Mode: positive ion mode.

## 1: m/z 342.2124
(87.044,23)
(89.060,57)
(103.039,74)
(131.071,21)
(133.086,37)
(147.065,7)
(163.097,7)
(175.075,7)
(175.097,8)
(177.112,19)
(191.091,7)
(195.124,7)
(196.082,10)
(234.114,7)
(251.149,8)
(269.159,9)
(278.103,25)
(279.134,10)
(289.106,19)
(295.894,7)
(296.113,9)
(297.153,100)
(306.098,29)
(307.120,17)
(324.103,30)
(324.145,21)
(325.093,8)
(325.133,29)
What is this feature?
Fragments with one fitting formula: 163.097 C7H15O4+, 133.086 C6H13O3+, 131.071 C6H11O3+, 103.039 C4H7O3+, 89.060 C4H9O2+, 87.044 C4H7O2+. No formula scored well. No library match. Eluted at 3.2 min.

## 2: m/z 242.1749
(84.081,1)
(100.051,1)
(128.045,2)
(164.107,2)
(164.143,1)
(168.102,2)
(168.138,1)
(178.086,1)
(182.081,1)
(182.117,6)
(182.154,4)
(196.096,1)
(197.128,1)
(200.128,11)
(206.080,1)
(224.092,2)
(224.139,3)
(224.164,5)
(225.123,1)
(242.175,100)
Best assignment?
Fragments with one fitting formula: 164.143 C11H18N+, 84.081 C5H10N+. No formula scored well. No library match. Eluted at 2.8 min.

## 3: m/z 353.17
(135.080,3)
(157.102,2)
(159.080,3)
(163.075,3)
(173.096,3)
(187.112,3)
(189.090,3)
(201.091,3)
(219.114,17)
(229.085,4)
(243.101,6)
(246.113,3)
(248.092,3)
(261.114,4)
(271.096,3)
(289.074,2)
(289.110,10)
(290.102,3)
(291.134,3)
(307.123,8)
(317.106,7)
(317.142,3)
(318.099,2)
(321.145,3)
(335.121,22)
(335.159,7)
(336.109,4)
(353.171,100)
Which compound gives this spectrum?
Fragments with one fitting formula: 135.080 C9H11O+. No formula scored well. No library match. Eluted at 3.3 min.

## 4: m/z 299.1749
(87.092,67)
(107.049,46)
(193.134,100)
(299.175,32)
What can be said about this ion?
Fragments with one fitting formula: 107.049 C7H7O+, 87.092 C4H11N2+. No formula scored well. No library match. Eluted at 3.7 min.

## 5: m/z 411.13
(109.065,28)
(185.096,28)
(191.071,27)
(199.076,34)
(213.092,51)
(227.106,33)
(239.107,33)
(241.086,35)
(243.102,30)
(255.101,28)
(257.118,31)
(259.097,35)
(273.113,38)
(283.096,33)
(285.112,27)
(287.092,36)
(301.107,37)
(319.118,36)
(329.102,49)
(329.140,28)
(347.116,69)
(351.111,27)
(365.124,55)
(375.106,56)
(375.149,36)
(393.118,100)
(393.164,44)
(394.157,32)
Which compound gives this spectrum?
Fragments with one fitting formula: 109.065 C7H9O+. No formula scored well. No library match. Eluted at 3.6 min.

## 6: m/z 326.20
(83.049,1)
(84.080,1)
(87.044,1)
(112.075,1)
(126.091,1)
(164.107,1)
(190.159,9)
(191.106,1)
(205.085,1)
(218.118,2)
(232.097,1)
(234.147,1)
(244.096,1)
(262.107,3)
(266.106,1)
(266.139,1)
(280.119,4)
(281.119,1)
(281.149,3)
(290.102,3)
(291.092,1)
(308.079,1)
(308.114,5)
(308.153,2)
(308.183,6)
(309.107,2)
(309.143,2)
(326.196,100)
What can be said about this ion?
Fragments with one fitting formula: 164.107 C10H14NO+, 126.091 C7H12NO+, 112.075 C6H10NO+, 87.044 C4H7O2+, 84.080 C5H10N+, 83.049 C5H7O+. No formula scored well. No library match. Eluted at 2.7 min.

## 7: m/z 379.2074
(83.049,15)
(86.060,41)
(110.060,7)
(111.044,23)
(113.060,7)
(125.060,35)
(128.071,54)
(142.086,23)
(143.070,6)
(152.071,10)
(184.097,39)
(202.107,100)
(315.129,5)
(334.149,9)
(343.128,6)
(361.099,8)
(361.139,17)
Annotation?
Fragments with one fitting formula: 152.071 C8H10NO2+, 143.070 C7H11O3+, 142.086 C7H12NO2+, 128.071 C6H10NO2+, 125.060 C7H9O2+, 113.060 C6H9O2+, 111.044 C6H7O2+, 110.060 C6H8NO+, 86.060 C4H8NO+, 83.049 C5H7O+. No formula scored well. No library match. Eluted at 2.8 min.

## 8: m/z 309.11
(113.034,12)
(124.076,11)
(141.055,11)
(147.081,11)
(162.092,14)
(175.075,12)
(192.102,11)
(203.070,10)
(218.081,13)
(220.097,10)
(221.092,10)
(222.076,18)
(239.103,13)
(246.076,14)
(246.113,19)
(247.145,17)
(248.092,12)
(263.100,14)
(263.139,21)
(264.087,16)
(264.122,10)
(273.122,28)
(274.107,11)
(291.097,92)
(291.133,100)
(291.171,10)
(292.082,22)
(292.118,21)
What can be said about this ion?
Fragments with one fitting formula: 141.055 C7H9O3+, 124.076 C7H10NO+, 113.034 C4H5N2O2+. No formula scored well. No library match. Eluted at 3.2 min.

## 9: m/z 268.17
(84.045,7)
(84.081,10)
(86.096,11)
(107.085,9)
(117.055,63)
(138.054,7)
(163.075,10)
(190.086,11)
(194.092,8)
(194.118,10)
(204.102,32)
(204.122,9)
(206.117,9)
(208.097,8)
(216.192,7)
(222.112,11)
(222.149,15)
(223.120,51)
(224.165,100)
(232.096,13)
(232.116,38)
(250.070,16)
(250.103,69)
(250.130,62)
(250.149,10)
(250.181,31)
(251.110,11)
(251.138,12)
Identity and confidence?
Fragments with one fitting formula: 107.085 C8H11+, 86.096 C5H12N+, 84.081 C5H10N+, 84.045 C4H6NO+. No formula scored well. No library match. Eluted at 3.0 min.

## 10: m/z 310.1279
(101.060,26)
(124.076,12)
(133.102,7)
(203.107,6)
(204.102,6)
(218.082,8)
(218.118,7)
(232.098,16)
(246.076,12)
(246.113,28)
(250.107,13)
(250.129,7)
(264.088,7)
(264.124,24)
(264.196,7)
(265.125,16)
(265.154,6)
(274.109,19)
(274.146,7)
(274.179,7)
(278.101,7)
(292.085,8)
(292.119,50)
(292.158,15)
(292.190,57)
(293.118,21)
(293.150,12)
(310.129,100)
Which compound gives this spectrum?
Fragments with one fitting formula: 133.102 C10H13+, 124.076 C7H10NO+, 101.060 C5H9O2+. No formula scored well. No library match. Eluted at 3.7 min.

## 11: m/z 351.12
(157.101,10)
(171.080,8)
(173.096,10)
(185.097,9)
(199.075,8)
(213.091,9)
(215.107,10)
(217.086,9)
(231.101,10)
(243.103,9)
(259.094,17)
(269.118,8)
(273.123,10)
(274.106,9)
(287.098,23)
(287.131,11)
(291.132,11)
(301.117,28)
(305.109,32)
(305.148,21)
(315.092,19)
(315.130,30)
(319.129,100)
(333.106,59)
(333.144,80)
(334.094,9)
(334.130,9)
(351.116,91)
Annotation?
Fragments with one fitting formula: 157.101 C12H13+. No formula scored well. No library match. Eluted at 3.1 min.

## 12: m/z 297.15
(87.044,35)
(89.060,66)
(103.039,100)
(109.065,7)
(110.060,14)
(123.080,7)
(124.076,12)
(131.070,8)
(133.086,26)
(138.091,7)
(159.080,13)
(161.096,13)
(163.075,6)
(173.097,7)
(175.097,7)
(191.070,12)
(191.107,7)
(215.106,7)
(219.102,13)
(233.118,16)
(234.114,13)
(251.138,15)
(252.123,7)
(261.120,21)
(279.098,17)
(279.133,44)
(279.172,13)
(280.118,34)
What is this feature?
Fragments with one fitting formula: 159.080 C11H11O+, 133.086 C6H13O3+, 131.070 C6H11O3+, 123.080 C8H11O+, 109.065 C7H9O+, 103.039 C4H7O3+, 89.060 C4H9O2+, 87.044 C4H7O2+. No formula scored well. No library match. Eluted at 3.2 min.

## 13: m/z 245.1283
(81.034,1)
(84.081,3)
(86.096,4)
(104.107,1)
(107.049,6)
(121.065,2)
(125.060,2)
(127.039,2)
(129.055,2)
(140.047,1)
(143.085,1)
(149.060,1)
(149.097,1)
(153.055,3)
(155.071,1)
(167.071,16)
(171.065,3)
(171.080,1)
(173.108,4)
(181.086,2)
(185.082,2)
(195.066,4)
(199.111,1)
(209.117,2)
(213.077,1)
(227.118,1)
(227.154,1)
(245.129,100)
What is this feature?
Fragments with one fitting formula: 173.108 C11H13N2+, 125.060 C7H9O2+, 121.065 C8H9O+, 107.049 C7H7O+, 104.107 C5H14NO+, 86.096 C5H12N+, 84.081 C5H10N+, 81.034 C5H5O+. No formula scored well. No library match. Eluted at 3.7 min.

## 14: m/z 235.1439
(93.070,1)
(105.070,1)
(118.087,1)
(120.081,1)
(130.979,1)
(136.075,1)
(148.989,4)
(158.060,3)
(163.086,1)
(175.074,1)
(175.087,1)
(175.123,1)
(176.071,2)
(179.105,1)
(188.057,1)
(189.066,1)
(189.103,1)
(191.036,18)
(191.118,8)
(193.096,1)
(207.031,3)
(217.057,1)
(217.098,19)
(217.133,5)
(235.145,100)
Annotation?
Fragments with one fitting formula: 136.075 C8H10NO+, 120.081 C8H10N+, 118.087 C5H12NO2+. No formula scored well. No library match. Eluted at 2.7 min.

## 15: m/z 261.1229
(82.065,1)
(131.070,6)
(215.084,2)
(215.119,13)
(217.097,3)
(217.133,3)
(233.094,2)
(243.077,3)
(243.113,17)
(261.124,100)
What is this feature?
Fragments with one fitting formula: 131.070 C6H11O3+, 82.065 C5H8N+. No formula scored well. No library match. Eluted at 2.6 min.

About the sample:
Source given for the study: environmental samples
Mass spectrometer: Q Exactive
Preparation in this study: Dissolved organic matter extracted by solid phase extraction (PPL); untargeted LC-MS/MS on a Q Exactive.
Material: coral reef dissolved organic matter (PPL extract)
Setting: coral reef incubation experiment
Extract: solid phase extraction PPL
Project: Coral reef DOM - REACTOME Hawaii 2017
Tags: Coral, Incubation, Marine DOM
